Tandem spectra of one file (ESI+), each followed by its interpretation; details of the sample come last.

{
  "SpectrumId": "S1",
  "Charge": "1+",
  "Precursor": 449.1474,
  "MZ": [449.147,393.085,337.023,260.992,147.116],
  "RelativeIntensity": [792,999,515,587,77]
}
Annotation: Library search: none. Tentative formulas, best first: C19H31O8P2+ (score 0.19, explains 93%). Precursor loses C4H8 to 393.085. Small ions: 147.116 C11H15+. Retention time: 4.9 min.

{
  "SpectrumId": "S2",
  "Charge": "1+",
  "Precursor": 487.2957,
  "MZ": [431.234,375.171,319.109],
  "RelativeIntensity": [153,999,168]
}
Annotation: [M+H]+ of C29H43O4P; best candidate, uncertain: CC(C)(C)c1cc2c(c(C(C)(C)C)c1)OP(=O)(O)Oc1c(cc(C(C)(C)C)cc1C(C)(C)C)C2. Class: Organic phosphoric acids and derivatives. Estimated probability 0.53. Retention time: 5.3 min.
Ranked candidates for C29H43O4P [M+H]+: CC(C)(C)c1cc2c(c(C(C)(C)C)c1)OP(=O)(O)Oc1c(cc(C(C)(C)C)cc1C(C)(C)C)C2 (0.53); CC(C)(C)c1ccc2c(C(C)(C)C)c1Cc1c(C(C)(C)C)ccc(c1C(C)(C)C)OP(=O)(O)O2 (0.04); COP1(=O)Oc2c(cc(C(C)(C)C)cc2C(C)(C)C)-c2cc(C(C)(C)C)cc(C(C)(C)C)c2O1 (0.04); CC(C)(C)c1cc2c(c(C(C)(C)C)c1)Cc1c(cc(C(C)(C)C)cc1C(C)(C)C)OP(=O)(O)O2 (0.04); other (0.35)
Peak assignments: 319.109 = C17H20O4P+; 375.171 = C21H28O4P+; 431.234 = C25H36O4P+ (C4H8 lost)

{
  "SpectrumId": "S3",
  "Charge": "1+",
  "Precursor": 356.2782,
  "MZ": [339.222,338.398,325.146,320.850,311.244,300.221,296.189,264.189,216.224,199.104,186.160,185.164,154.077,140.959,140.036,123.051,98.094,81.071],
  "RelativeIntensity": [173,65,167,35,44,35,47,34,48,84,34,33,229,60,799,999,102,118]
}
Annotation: Best ion formula, uncertain: C20H38NO4+. This scan alone may not settle the call. Retention time: 5.4 min.

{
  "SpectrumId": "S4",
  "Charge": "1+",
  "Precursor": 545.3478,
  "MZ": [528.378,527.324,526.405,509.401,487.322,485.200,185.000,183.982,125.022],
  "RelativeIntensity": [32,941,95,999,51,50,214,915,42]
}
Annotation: Best ion formula, uncertain: C31H50N2O4P+. Another ion of the same compound would help confirm this. Some main peaks are unassigned, so the spectrum may be mixed. Retention time: 6.3 min.

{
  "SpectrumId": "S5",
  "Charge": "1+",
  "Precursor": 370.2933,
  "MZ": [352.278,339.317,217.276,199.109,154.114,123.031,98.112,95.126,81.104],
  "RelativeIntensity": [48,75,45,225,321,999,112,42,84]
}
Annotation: Best ion formula, uncertain: C21H40NO4+. This scan alone may not settle the call. Estimated probability 0.78. Retention time: 6.0 min.
Peak assignments: 123.031 = C6H5NO2+•

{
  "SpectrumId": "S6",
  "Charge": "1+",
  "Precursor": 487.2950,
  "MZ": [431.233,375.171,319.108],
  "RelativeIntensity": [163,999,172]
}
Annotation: [M+H]+ of C29H43O4P; best candidate, uncertain: CC(C)(C)c1cc2c(c(C(C)(C)C)c1)OP(=O)(O)Oc1c(cc(C(C)(C)C)cc1C(C)(C)C)C2. Class: Organic phosphoric acids and derivatives. Estimated probability 0.54. Retention time: 5.9 min.
Ranked candidates for C29H43O4P [M+H]+: CC(C)(C)c1cc2c(c(C(C)(C)C)c1)OP(=O)(O)Oc1c(cc(C(C)(C)C)cc1C(C)(C)C)C2 (0.54); CC(C)(C)c1ccc2c(C(C)(C)C)c1Cc1c(C(C)(C)C)ccc(c1C(C)(C)C)OP(=O)(O)O2 (0.04); COP1(=O)Oc2c(cc(C(C)(C)C)cc2C(C)(C)C)-c2cc(C(C)(C)C)cc(C(C)(C)C)c2O1 (0.04); CC(C)(C)c1cc2c(c(C(C)(C)C)c1)Cc1c(cc(C(C)(C)C)cc1C(C)(C)C)OP(=O)(O)O2 (0.04); other (0.34)
Peak assignments: 319.108 = C17H20O4P+; 375.171 = C21H28O4P+; 431.233 = C25H36O4P+ (C4H8 lost)

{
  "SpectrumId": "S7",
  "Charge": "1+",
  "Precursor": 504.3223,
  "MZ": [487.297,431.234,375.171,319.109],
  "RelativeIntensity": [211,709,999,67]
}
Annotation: Best ion formula, uncertain: C29H47NO4P+. Estimated probability 0.59. Retention time: 5.3 min.
Ranked candidates for C29H43O4P [M+NH4]+: CC(C)(C)c1cc2c(c(C(C)(C)C)c1)OP(=O)(O)Oc1c(cc(C(C)(C)C)cc1C(C)(C)C)C2 (0.47); other (0.53)
Peak assignments: 319.109 = C17H20O4P+; 375.171 = C21H28O4P+; 431.234 = C25H36O4P+ (C4H11N lost); 487.297 = C29H44O4P+ (NH3 lost)

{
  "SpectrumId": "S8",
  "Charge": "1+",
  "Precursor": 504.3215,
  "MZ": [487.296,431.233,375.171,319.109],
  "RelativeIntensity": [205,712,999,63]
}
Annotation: Best ion formula, uncertain: C29H47NO4P+. Estimated probability 0.59. Retention time: 5.9 min.
Ranked candidates for C29H43O4P [M+NH4]+: CC(C)(C)c1cc2c(c(C(C)(C)C)c1)OP(=O)(O)Oc1c(cc(C(C)(C)C)cc1C(C)(C)C)C2 (0.47); other (0.53)
Peak assignments: 319.109 = C17H20O4P+; 375.171 = C21H28O4P+; 431.233 = C25H36O4P+ (C4H11N lost); 487.296 = C29H44O4P+ (NH3 lost)

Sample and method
Source: Homo sapiens
Instrument: LTQ Velos ETD
Study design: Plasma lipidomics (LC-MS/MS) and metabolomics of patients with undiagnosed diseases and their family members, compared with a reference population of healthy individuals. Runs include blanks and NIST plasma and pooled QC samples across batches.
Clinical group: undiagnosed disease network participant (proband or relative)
Method: LC-MS/MS lipidomics, positive mode
Material: blood plasma
Project: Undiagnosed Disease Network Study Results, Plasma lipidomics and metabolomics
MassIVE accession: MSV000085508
